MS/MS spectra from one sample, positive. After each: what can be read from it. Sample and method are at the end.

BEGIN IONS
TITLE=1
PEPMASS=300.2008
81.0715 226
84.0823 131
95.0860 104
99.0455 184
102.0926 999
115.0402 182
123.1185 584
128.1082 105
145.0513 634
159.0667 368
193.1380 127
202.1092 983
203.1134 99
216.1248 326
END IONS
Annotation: Likely magnesium adduct ion: MgC12H31NO4Na+. Retention time: 179 s.

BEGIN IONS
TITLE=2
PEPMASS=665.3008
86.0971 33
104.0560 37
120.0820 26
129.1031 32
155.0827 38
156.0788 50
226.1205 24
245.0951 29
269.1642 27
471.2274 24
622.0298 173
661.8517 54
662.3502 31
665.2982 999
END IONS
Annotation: By mass alone: 120.0820 C8H10N+, 86.0971 C5H12N+. Retention time: 239 s.

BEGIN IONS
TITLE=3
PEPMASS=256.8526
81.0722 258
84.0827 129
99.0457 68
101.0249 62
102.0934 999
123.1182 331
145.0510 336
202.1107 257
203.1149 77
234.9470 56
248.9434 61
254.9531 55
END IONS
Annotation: Not annotated. Retention time: 164 s.

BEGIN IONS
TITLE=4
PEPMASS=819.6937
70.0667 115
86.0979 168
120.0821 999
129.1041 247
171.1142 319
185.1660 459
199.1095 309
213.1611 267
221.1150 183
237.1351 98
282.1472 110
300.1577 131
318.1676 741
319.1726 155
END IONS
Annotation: By mass alone: 129.1041 C6H13N2O+, 120.0821 C8H10N+, 86.0979 C5H12N+, 70.0667 C4H8N+. Retention time: 243 s.

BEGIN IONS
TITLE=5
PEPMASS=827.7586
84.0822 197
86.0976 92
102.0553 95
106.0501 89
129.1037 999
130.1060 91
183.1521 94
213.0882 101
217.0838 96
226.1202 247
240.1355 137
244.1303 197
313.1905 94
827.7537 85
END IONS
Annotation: By mass alone: 106.0501 C3H8NO3+, 102.0553 C4H8NO2+, 86.0976 C5H12N+, 84.0822 C5H10N+. Retention time: 181 s.

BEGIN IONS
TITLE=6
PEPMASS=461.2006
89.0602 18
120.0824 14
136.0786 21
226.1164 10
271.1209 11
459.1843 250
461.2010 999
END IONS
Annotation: By mass alone: 120.0824 C8H10N+, 89.0602 C4H9O2+. Retention time: 187 s.

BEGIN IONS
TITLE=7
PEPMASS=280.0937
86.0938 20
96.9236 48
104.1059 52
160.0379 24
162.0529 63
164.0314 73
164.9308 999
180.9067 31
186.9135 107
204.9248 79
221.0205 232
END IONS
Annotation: Composition C8H20NNaO6P+; not identified further. Much of the strong signal is not assigned to this ion. Retention time: 17 s.

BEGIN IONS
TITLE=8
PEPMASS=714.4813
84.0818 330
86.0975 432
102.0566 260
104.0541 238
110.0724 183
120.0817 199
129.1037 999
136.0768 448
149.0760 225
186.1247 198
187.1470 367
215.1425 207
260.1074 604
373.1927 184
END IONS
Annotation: By mass alone: 120.0817 C8H10N+, 102.0566 C4H8NO2+, 86.0975 C5H12N+, 84.0818 C5H10N+. Retention time: 236 s.

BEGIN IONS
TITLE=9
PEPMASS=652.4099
86.0980 238
87.0442 137 C4H7O2+
89.0618 785
129.1040 238
133.0875 999 C6H13O3+
134.0901 178
136.0766 144
177.1139 782 C8H17O4+
183.1170 120
221.1380 130
635.3834 300
636.3850 209 C27H58NO15+ (CH4 lost)
649.2675 204
650.2679 139
END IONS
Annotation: Composition C28H62NO15+; not identified further. A better scan would help confirm this. Retention time: 208 s.

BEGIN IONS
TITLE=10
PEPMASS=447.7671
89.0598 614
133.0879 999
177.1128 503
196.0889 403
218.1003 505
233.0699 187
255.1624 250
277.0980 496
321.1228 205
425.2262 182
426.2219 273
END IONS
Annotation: By mass alone: 133.0879 C6H13O3+, 89.0598 C4H9O2+. Retention time: 225 s.

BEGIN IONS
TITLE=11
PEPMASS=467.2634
86.0971 24 C5H12N+
120.0816 14
129.0992 13
135.0699 16
190.1236 45 C12H16NO+
244.1157 12
297.1580 30
299.1414 15
382.1408 13
382.2119 397 C20H29N3NaO3+ (C4H7NO lost)
383.2125 85
384.2136 17
465.2332 15
467.2637 999 C24H36N4NaO4+ precursor
END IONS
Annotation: Ion formula probably C24H36N4NaO4+. Retention time: 197 s.
Structure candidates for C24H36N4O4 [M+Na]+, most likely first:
- 0.07 CCCNC(=O)N(C)CC1Oc2ncc(C3=CCCC3)cc2C(=O)N(C(C)CO)CC1C
- 0.04 CC(C)NC(=O)N1CCC(CC(=O)O)C(CCN2CC3CC(C2)c2cccc(=O)n2C3)C1
- 0.89 other

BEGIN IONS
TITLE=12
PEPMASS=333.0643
108.0443 69
149.0619 46 C9H9O2+
156.0774 55 C6H10N3O2+
157.0826 37
177.0527 62
233.0696 37 C10H9N4O3+ (C2H5NaOS lost)
331.2125 54
333.0641 999 C12H14N4NaO4S+ precursor
END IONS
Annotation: Tentatively Sulfadimethoxine, COc1cc(NS(=O)(=O)c2ccc(N)cc2)nc(OC)n1 (C12H14N4O4S, [M+Na]+). A better scan would help confirm this. Retention time: 231 s.
Structure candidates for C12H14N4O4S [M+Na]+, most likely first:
- 0.60 Sulfadimethoxine, COc1cc(NS(=O)(=O)c2ccc(N)cc2)nc(OC)n1
- 0.11 Sulfadoxine, COc1ncnc(NS(=O)(=O)c2ccc(N)cc2)c1OC
- 0.03 sulphamoprine, COc1cc(OC)nc(NS(=O)(=O)c2ccc(N)cc2)n1
- 0.26 other

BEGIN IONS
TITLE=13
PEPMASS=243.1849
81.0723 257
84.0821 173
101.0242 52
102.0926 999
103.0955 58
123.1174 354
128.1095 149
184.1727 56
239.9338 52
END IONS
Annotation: By mass alone: 123.1174 C9H15+, 84.0821 C5H10N+. Retention time: 105 s.

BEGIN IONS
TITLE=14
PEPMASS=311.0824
92.0510 189 C6H6N+ (*c1ccc(N)cc1)
108.0458 342 C6H6NO+
127.0518 37
141.0550 40
154.0627 102 C6H8N3O2+ (*Nc1cc(OC)nc(OC)n1)
155.0701 78
156.0131 412 C6H6NO2S+ (*S(=O)(=O)c1ccc(N)cc1)
156.0787 999 C6H10N3O2+ (*Nc1cc(OC)nc(OC)n1)
157.0808 70
173.0605 79
218.0244 90 C6H8N3O4S+ (*S(=O)(=O)Nc1cc(OC)nc(OC)n1)
230.0817 43
245.1054 124 C12H13N4O2+ (H2O2S lost)
311.0824 213 C12H15N4O4S+ precursor
END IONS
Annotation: Likely Sulfadimethoxine, COc1cc(NS(=O)(=O)c2ccc(N)cc2)nc(OC)n1 (C12H14N4O4S, [M+H]+). Likely class: Benzene and substituted derivatives. Retention time: 229 s.
Structure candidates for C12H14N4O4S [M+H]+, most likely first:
- 0.79 Sulfadimethoxine, COc1cc(NS(=O)(=O)c2ccc(N)cc2)nc(OC)n1
- 0.09 sulphamoprine, COc1cc(OC)nc(NS(=O)(=O)c2ccc(N)cc2)n1
- 0.05 Sulfadoxine, COc1ncnc(NS(=O)(=O)c2ccc(N)cc2)c1OC
- 0.07 other

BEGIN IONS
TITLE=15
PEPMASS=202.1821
81.0711 77 C6H9+
84.0823 230 C5H10N+ tetrahydropyridinium (piperidine type)
85.0302 526 C4H5O2+
85.0656 162 C5H9O+
86.0331 32
102.0927 999 C5H12NO+
103.0949 65
123.1197 49
129.0805 27
144.1029 30
164.9323 153
202.1820 320 C11H24NO2+ precursor
END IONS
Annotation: Likely 4-Hydroxy-1-(2-hydroxyethyl)-2,2,6,6-tetramethylpiperidine, CC1(C)CC(O)CC(C)(C)N1CCO (C11H23NO2, [M+H]+). Retention time: 17 s.
Structure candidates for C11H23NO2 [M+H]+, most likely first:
- 0.78 4-Hydroxy-1-(2-hydroxyethyl)-2,2,6,6-tetramethylpiperidine, CC1(C)CC(O)CC(C)(C)N1CCO
- 0.03 1-hydroxy-2,2,6-trimethyl-6-propylpiperidin-4-ol, CCCC1(C)CC(O)CC(C)(C)N1O
- 0.19 other

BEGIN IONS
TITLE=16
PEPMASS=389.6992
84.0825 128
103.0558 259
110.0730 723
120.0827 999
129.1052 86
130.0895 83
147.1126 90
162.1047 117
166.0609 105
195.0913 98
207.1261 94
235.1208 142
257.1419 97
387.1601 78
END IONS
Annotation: By mass alone: 120.0827 C8H10N+, 103.0558 C8H7+, 84.0825 C5H10N+. Retention time: 182 s.

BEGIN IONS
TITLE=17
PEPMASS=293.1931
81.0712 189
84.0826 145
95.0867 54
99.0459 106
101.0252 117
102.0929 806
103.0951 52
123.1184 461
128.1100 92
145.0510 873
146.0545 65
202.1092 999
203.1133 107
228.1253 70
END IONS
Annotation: By mass alone: 123.1184 C9H15+, 102.0929 C5H12NO+, 95.0867 C7H11+, 84.0826 C5H10N+, 81.0712 C6H9+. Retention time: 159 s.

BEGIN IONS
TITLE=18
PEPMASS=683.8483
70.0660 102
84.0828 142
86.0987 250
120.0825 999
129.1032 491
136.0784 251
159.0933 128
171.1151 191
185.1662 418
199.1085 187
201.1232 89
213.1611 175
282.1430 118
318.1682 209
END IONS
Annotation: By mass alone: 120.0825 C8H10N+, 70.0660 C4H8N+. Retention time: 245 s.

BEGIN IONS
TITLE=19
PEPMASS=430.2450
81.0719 40
84.0819 41 C5H10N+ tetrahydropyridinium (piperidine type)
99.0464 47
102.0930 78 C5H12NO+
115.0399 90 C5H7O3+ (*C(=O)CCC(=O)OC)
123.1186 223 C9H15+
124.1210 26
159.0679 377
176.0944 38
202.1095 25
216.1252 999 C10H18NO4+
217.1274 146
242.1408 65 C12H20NO4+
430.2461 84 C21H36NO8+ precursor
END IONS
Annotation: Likely COC(=O)CCC(=O)OCCN1C(C)(C)CC(OC(=O)CCC(=O)OC)CC1(C)C (C21H35NO8, [M+H]+). Retention time: 205 s.
Structure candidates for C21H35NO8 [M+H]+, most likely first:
- 0.78 COC(=O)CCC(=O)OCCN1C(C)(C)CC(OC(=O)CCC(=O)OC)CC1(C)C
- 0.22 other

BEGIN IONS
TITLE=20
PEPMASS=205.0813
106.0688 104
131.0630 53
149.0607 47
158.0651 45
160.0296 32
162.0725 30
163.0357 169
164.0422 999 C8H8N2S+•
165.0443 90
166.0417 25
END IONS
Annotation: Ion C11H13N2S+, likely [M+H]+ of C11H12N2S; structure open. A better scan would help confirm this. Retention time: 195 s.

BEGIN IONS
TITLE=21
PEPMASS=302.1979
81.0704 79 C6H9+
84.0828 78
95.0882 52
102.0683 27
102.0927 999 C5H12NO+
103.0961 28
110.0736 49
123.1182 371 C9H15+
124.1205 41
128.1081 102 C7H14NO+
248.9433 27
302.1983 198 C15H28NO5+ precursor
END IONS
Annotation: Tentatively CC1(C)CC(OC(=O)CCC(=O)O)CC(C)(C)N1CCO (C15H27NO5, [M+H]+). Retention time: 47 s.
Structure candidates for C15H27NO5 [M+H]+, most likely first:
- 0.65 CC1(C)CC(OC(=O)CCC(=O)O)CC(C)(C)N1CCO
- 0.05 CC1(C)CC(O)CC(C)(C)N1CCOC(=O)CCC(=O)O
- 0.04 CCON1C(C)(C)CC(OC(=O)CCC(=O)O)CC1(C)C
- 0.03 CC(O)N1C(C)(C)CC(OC(=O)CCC(=O)O)CC1(C)C
- 0.23 other

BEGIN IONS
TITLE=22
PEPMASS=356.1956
86.0619 9
164.1090 71 C10H14NO+
244.1189 21
271.1427 340 C14H20N2NaO2+ (C4H7NO lost)
272.1466 44
273.1534 10
356.1955 999 C18H27N3NaO3+ precursor
END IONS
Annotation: Ion C18H27N3NaO3+, likely [M+Na]+ of C18H27N3O3; structure open. This ion alone may not settle the call. Retention time: 179 s.

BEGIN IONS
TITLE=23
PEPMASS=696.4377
86.0957 147
89.0595 289 C4H9O2+
129.1075 116
133.0877 999 C6H13O3+
177.1145 284 C8H17O4+
679.4114 133
693.2903 374
696.4344 168
END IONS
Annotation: Tentatively HO-PEG15-OH, OCCOCCOCCOCCOCCOCCOCCOCCOCCOCCOCCOCCOCCOCCOCCO (C30H62O16, [M+NH4]+). Likely class: Organooxygen compounds. Retention time: 212 s.
Structure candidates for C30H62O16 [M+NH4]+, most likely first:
- 0.65 HO-PEG15-OH, OCCOCCOCCOCCOCCOCCOCCOCCOCCOCCOCCOCCOCCOCCOCCO
- 0.35 other

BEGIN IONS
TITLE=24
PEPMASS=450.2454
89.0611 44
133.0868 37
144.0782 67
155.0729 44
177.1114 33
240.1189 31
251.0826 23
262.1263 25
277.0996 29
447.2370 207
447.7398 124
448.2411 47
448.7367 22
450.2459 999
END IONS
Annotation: By mass alone: 89.0611 C4H9O2+. Retention time: 225 s.

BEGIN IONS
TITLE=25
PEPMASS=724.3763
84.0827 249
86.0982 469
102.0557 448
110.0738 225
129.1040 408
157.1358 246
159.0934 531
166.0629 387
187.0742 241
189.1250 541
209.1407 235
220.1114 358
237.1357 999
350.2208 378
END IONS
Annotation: By mass alone: 157.1358 C8H17N2O+, 129.1040 C6H13N2O+, 102.0557 C4H8NO2+, 86.0982 C5H12N+, 84.0827 C5H10N+. Retention time: 225 s.

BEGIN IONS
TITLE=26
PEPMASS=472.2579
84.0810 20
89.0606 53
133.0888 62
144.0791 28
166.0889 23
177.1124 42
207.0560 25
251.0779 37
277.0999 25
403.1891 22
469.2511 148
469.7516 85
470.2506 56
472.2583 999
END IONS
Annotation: By mass alone: 166.0889 C9H12NO2+, 89.0606 C4H9O2+, 84.0810 C5H10N+. Retention time: 228 s.

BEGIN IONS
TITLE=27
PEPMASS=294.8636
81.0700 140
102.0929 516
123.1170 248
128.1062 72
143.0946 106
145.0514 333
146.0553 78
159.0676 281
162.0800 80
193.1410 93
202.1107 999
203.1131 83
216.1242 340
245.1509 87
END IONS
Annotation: No annotation. Retention time: 186 s.

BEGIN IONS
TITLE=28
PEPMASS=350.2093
81.0714 135 C6H9+
84.0818 109 C5H10N+
95.0878 65
99.0436 110
102.0930 63 C5H12NO+
112.0810 54
115.0388 75
123.1189 315 C9H15+
143.0947 81
145.0501 489 C6H9O4+
159.0672 213 C7H11O4+
202.1090 999 C9H16NO4+
203.1112 104
216.1252 317 C10H18NO4+
END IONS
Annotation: Ion C18H28N3O4+, likely [M+H]+ of C18H27N3O4; structure open. A better scan would help confirm this. Retention time: 190 s.
Structure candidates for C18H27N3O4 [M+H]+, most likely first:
- 0.06 Leu-Ala-Phe, CC(C)CC(N)C(=O)NC(C)C(=O)NC(Cc1ccccc1)C(=O)O
- 0.06 Phe-Ala-Ile, CCC(C)C(NC(=O)C(C)NC(=O)C(N)Cc1ccccc1)C(=O)O
- 0.04 Phe-Ile-Ala, CCC(C)C(NC(=O)C(N)Cc1ccccc1)C(=O)NC(C)C(=O)O
- 0.04 Ala-Phe-Leu, CC(C)CC(NC(=O)C(Cc1ccccc1)NC(=O)C(C)N)C(=O)O
- 0.04 Phe-Leu-Ala, CC(C)CC(NC(=O)C(N)Cc1ccccc1)C(=O)NC(C)C(=O)O
- 0.76 other

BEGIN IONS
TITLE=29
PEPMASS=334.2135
86.0618 86 C4H8NO+
96.0813 57 C6H10N+
98.0614 140 C5H8NO+
120.0841 50
124.0777 466 C7H10NO+
136.0771 31
136.1134 47 C9H14N+
149.0603 32
164.1088 999 C10H14NO+
165.1123 100
209.1302 48 C11H17N2O2+
249.1623 117 C14H21N2O2+ (C4H7NO lost)
294.9164 28
334.2090 31
END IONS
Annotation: Ion C18H28N3O3+, likely [M+H]+ of C18H27N3O3; structure open. Retention time: 180 s.
Structure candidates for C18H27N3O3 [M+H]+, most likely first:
- 0.07 O=C1CCCN1C=CCC(CCN1CCCC1=O)N1CCCC1=O (in silico)
- 0.03 O=C1CCCN1C1CC(N2CCCC2=O)CC(N2CCCC2=O)C1 (in silico)
- 0.90 other

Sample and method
Source: Mus musculus
Mass spectrometer: impact
Preparation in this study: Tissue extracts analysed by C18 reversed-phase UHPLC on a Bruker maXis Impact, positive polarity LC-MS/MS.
Run details: treatment: Trichomonas colonization; material: vagina; method: C18 RP-UHPLC positive maXis Impact
